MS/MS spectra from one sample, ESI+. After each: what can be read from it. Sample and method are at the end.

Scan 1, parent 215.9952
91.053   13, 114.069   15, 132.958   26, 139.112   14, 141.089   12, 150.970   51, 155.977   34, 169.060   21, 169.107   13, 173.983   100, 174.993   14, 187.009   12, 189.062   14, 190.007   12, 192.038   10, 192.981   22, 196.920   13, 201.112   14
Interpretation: Reads as inorganic or metal-containing ion. A better scan would help confirm this. RT 0.4 min.

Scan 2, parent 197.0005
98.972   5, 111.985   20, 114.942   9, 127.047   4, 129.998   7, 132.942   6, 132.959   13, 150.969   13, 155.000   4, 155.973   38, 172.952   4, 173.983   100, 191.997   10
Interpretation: Reads as inorganic or metal-containing ion. RT 0.5 min.

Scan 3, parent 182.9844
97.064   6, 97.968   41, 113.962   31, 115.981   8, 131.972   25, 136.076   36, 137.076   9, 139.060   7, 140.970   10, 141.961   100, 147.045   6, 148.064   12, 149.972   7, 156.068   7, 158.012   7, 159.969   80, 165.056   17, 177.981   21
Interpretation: Reads as inorganic or metal-containing ion. RT 0.5 min.

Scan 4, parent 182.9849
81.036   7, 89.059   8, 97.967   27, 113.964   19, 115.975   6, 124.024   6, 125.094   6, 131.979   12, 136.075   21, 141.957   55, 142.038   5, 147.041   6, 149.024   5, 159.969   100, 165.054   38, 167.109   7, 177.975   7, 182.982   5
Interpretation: Reads as inorganic or metal-containing ion. RT 0.5 min.

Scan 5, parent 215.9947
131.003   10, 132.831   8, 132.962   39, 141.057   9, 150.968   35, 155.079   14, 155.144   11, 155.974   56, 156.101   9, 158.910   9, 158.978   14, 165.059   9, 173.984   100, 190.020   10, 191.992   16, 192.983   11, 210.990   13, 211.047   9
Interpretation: Reads as inorganic or metal-containing ion. A better scan would help confirm this. RT 0.5 min.

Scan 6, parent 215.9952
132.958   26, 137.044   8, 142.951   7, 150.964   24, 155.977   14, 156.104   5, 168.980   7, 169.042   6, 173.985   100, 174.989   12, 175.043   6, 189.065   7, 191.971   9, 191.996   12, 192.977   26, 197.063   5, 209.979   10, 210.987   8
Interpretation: Reads as inorganic or metal-containing ion. RT 0.5 min.

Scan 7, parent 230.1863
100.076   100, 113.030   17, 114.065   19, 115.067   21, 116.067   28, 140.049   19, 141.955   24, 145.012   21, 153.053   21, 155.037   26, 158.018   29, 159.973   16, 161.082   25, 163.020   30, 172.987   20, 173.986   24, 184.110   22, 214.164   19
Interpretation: Fragments with one fitting formula: 100.076 C5H10NO+. RT 0.7 min.

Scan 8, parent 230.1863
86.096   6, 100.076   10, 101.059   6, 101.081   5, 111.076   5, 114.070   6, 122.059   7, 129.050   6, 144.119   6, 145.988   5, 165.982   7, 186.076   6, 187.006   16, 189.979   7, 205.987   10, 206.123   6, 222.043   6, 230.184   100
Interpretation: Fragments with one fitting formula: 100.076 C5H10NO+, 86.096 C5H12N+. Possible markers: 86.096 (leucine or isoleucine immonium). RT 0.8 min.

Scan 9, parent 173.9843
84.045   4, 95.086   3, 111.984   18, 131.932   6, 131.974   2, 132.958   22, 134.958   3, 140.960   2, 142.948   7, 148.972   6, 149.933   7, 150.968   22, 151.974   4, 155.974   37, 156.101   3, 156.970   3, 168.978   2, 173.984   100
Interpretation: Reads as inorganic or metal-containing ion. RT 0.8 min.

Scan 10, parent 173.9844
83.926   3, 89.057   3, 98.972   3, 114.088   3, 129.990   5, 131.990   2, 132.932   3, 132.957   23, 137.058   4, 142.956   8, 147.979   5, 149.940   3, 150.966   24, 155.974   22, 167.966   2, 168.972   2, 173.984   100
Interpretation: Reads as inorganic or metal-containing ion. RT 0.8 min.

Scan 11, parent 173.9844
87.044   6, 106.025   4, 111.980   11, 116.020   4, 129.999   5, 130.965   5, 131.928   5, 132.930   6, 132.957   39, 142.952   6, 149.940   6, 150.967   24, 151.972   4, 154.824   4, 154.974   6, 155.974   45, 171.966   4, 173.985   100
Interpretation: Reads as inorganic or metal-containing ion. RT 0.9 min.

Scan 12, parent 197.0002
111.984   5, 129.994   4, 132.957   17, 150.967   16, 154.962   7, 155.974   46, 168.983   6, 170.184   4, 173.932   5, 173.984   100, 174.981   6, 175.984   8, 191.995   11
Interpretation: Reads as inorganic or metal-containing ion. RT 0.9 min.

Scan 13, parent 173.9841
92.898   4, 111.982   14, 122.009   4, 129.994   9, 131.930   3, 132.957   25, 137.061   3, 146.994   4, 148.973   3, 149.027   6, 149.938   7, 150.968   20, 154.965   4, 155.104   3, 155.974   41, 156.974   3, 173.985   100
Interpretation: Reads as inorganic or metal-containing ion. RT 1.0 min.

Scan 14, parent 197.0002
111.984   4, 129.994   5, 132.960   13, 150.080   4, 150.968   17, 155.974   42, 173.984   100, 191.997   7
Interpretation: Reads as inorganic or metal-containing ion. RT 1.0 min.

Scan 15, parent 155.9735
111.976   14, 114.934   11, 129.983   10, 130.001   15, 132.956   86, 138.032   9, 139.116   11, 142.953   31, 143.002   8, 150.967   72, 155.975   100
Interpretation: Reads as inorganic or metal-containing ion. A better scan would help confirm this. RT 1.0 min.

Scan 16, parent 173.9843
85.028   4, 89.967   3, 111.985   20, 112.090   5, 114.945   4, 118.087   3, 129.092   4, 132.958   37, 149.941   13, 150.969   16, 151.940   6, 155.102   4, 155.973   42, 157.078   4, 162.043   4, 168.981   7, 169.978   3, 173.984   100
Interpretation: Reads as inorganic or metal-containing ion. RT 1.0 min.

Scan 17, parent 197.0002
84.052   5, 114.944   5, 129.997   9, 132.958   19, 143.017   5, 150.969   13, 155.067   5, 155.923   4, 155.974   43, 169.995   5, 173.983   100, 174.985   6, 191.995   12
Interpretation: Reads as inorganic or metal-containing ion. RT 1.0 min.

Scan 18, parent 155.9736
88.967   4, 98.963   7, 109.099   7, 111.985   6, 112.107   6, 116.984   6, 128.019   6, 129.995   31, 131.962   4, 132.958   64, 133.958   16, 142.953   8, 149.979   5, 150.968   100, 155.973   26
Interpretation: Reads as inorganic or metal-containing ion. RT 1.0 min.

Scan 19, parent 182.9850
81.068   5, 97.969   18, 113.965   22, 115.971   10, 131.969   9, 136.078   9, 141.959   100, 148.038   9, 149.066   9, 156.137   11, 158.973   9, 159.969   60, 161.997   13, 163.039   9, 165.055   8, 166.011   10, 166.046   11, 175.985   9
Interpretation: Reads as inorganic or metal-containing ion. RT 1.0 min.

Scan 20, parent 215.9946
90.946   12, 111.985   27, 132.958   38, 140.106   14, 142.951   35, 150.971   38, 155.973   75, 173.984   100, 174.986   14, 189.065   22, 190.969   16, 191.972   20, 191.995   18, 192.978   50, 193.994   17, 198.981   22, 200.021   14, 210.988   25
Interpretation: Reads as inorganic or metal-containing ion. RT 1.0 min.

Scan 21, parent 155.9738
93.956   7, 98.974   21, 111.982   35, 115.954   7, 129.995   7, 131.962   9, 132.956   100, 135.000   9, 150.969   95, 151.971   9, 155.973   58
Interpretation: Reads as inorganic or metal-containing ion. RT 1.0 min.

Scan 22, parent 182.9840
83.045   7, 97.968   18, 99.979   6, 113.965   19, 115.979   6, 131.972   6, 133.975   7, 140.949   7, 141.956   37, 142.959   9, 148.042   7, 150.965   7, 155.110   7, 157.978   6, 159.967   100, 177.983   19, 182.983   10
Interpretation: Reads as inorganic or metal-containing ion. RT 1.0 min.

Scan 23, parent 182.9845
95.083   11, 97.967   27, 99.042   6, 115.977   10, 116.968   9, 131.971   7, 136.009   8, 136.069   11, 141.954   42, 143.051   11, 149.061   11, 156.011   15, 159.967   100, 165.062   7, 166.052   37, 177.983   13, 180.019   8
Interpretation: Reads as inorganic or metal-containing ion. A better scan would help confirm this. RT 1.0 min.

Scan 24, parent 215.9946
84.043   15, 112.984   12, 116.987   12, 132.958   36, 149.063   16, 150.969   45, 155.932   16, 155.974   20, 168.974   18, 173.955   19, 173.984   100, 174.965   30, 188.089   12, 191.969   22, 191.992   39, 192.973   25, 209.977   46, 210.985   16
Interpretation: Reads as inorganic or metal-containing ion. RT 1.0 min.

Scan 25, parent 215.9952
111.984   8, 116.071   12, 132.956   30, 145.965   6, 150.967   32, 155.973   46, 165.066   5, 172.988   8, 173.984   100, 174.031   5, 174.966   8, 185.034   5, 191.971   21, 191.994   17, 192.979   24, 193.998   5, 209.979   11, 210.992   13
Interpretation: Reads as inorganic or metal-containing ion. RT 1.0 min.

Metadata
Organism or sample type: Mus musculus
Mass spectrometer: maXis
Sample metadata: health: autism spectrum disorder model
Title: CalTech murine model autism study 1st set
